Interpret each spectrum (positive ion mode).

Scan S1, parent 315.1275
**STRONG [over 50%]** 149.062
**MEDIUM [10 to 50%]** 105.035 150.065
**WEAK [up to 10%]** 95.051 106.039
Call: Tentative composition C18H19O5+. Some main peaks are unassigned, so the spectrum may be mixed. It comes off at 120 s.

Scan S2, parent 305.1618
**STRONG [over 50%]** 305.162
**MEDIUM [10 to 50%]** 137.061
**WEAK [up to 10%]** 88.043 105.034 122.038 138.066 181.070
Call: Tentative formulas, best first: C14H25O7+ 0.24. It comes off at 124 s.

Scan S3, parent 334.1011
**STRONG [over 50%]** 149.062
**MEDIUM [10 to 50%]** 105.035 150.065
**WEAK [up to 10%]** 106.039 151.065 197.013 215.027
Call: Tentative formulas, best first: C16H17FN3O2S+ 0.15. It comes off at 127 s.

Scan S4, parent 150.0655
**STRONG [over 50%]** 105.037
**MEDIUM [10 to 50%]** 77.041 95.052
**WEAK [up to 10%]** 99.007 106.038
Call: Tentative composition C7H8N3O+. This scan alone may not settle the call. Some main peaks are unassigned, so the spectrum may be mixed. It comes off at 131 s.

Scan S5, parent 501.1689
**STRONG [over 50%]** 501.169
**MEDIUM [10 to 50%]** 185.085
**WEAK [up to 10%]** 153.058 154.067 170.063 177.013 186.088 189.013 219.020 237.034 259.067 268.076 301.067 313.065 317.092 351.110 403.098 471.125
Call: Tentative formulas, best first: C25H29N2O7S+ 0.15. It comes off at 151 s.

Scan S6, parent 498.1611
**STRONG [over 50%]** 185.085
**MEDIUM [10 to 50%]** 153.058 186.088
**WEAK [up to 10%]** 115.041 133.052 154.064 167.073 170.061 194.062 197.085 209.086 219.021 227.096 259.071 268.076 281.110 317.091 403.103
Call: Tentative formulas, best first: C22H28NO12+ 0.34. It comes off at 151 s.

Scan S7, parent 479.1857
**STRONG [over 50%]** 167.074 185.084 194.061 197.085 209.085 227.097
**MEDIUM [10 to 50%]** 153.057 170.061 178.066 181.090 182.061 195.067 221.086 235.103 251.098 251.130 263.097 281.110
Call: Tentative formulas, best first: C19H31N2O12+ 0.09. It comes off at 151 s.

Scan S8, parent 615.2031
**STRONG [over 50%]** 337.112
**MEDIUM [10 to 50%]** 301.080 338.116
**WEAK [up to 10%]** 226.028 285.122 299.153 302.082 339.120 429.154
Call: Tentative formulas, best first: C26H35N2O15+ 0.09. It comes off at 161 s.

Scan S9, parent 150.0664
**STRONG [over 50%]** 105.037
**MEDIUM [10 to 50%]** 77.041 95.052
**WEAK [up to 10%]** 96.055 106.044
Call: C7H8N3O+; most likely C7H7N3O as [M+H]+. No structure assigned. Some main peaks are unassigned, so the spectrum may be mixed. It comes off at 162 s.

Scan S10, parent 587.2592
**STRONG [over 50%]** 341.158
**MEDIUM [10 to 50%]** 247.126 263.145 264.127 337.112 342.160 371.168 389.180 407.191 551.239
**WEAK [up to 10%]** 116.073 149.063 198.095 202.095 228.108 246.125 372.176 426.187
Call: Neutral losses: 2 H2O to 551.239, C6H12O6 to 407.191. It comes off at 163 s.

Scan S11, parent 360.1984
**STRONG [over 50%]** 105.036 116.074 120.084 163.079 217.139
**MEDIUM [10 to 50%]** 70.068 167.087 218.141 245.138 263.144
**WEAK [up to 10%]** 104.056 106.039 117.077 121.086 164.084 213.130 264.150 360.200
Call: Tentative composition C17H30NO7+. This scan alone may not settle the call. Some main peaks are unassigned, so the spectrum may be mixed. It comes off at 165 s.

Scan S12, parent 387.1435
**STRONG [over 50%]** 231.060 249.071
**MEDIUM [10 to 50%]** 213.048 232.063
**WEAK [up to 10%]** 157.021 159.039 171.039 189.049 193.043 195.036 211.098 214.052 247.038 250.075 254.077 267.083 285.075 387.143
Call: Reads as metal adduct ion. It comes off at 181 s.

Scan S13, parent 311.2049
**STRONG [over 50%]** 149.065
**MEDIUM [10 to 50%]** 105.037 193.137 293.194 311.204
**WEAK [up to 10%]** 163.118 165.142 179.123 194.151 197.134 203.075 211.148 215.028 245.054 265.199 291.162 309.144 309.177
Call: Tentative composition C14H31O7+. The call may need more than this one scan. It comes off at 196 s.

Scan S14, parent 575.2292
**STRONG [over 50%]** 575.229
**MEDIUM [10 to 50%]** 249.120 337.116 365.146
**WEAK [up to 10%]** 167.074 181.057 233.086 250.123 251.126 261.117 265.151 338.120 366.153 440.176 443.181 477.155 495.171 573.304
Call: Tentative composition C31H36NaO9+. This scan alone may not settle the call. It comes off at 197 s.

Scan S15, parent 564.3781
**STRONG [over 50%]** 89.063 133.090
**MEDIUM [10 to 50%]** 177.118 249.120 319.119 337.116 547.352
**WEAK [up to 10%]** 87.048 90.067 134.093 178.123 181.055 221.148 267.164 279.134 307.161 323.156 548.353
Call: Tentative composition C28H54NO10+. The call may need more than this one scan. It comes off at 200 s.

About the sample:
Sample origin: Homo sapiens
Acquired on: maXis
Preparation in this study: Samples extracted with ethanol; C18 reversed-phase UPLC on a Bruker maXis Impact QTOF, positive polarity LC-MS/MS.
Clinical group: healthy late preterm infant
Method: C18 RP-UPLC maXis Impact positive mode
Material: oral cavity swab
